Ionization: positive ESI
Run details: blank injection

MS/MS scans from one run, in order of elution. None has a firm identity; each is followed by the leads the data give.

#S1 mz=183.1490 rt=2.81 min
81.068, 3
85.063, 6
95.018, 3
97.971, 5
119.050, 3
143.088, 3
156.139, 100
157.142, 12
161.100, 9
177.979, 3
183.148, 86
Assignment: The ion is C10H19N2O+. This scan alone may not settle the call.

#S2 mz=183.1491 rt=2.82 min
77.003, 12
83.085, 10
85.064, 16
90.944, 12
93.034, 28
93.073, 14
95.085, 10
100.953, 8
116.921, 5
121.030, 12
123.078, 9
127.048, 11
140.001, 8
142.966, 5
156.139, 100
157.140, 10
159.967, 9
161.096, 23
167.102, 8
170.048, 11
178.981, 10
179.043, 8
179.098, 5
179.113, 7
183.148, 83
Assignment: Tentative composition C10H19N2O+. Estimated probability 0.56.
Annotated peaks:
83.085 C6H11+
85.064 C5H9O+
93.034 C6H5O+
95.085 C7H11+
156.139 C9H18NO+
183.148 C10H19N2O+ precursor

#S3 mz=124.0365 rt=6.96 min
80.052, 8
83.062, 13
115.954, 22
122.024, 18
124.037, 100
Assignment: Tentative composition C4H7NNaO2+. This scan alone may not settle the call.

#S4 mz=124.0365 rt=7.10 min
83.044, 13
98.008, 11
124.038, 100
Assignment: Tentative composition C4H7NNaO2+. This scan alone may not settle the call.

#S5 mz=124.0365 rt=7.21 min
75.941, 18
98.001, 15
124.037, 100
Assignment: Tentative composition C4H7NNaO2+. This scan alone may not settle the call.

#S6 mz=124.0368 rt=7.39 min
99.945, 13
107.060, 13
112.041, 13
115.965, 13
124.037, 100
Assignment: Tentative composition C4H7NNaO2+. This scan alone may not settle the call.

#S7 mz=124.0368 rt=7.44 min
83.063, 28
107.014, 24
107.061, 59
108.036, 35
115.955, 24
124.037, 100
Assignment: Tentative composition C4H7NNaO2+. This scan alone may not settle the call.

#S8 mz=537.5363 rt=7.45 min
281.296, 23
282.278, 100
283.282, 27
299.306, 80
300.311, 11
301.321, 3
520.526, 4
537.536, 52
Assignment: Tentatively N-[2-(hexadecanoylamino)ethyl]hexadecanamide, CCCCCCCCCCCCCCCC(=O)NCCNC(=O)CCCCCCCCCCCCCCC or a related isomer (C34H68N2O2, [M+H]+). Estimated probability 0.66.
Structure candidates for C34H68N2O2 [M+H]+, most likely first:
N-[2-(hexadecanoylamino)ethyl]hexadecanamide, CCCCCCCCCCCCCCCC(=O)NCCNC(=O)CCCCCCCCCCCCCCC (0.66)
something else (0.34)
Annotated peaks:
281.296 C18H37N2+
282.278 C18H36NO+
299.306 C18H39N2O+
537.536 C34H69N2O2+ precursor

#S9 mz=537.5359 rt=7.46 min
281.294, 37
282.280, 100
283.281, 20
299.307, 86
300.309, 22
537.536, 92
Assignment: Tentatively N-[2-(hexadecanoylamino)ethyl]hexadecanamide, CCCCCCCCCCCCCCCC(=O)NCCNC(=O)CCCCCCCCCCCCCCC or a related isomer (C34H68N2O2, [M+H]+). Estimated probability 0.66.
Structure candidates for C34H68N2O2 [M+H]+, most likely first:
N-[2-(hexadecanoylamino)ethyl]hexadecanamide, CCCCCCCCCCCCCCCC(=O)NCCNC(=O)CCCCCCCCCCCCCCC (0.66)
something else (0.34)
Annotated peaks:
281.294 C18H37N2+
282.280 C18H36NO+
299.307 C18H39N2O+
537.536 C34H69N2O2+ precursor

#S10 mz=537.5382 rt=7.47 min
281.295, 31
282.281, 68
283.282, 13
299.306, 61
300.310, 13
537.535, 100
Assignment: The ion is C34H69N2O2+. This scan alone may not settle the call.

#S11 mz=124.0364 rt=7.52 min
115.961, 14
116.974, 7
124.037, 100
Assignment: Tentative composition C4H7NNaO2+. This scan alone may not settle the call.

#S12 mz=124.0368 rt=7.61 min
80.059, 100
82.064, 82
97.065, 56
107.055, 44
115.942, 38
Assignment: Tentative composition C4H7NNaO2+. This scan alone may not settle the call.

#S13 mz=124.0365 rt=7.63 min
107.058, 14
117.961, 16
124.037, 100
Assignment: Tentative composition C4H7NNaO2+. This scan alone may not settle the call.

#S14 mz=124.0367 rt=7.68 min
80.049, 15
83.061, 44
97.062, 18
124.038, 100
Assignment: Tentative composition C4H7NNaO2+. This scan alone may not settle the call.

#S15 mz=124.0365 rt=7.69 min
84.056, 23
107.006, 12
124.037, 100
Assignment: Tentative composition C4H7NNaO2+. This scan alone may not settle the call.

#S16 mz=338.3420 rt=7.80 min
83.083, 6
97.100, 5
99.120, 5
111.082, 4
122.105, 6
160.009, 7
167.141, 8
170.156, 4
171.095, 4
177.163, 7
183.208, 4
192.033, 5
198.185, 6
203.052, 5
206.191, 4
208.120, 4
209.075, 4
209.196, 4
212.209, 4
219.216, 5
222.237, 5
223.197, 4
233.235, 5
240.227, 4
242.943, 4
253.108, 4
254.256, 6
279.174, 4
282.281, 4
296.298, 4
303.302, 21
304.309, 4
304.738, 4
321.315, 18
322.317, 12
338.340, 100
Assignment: Tentative composition C22H44NO+.
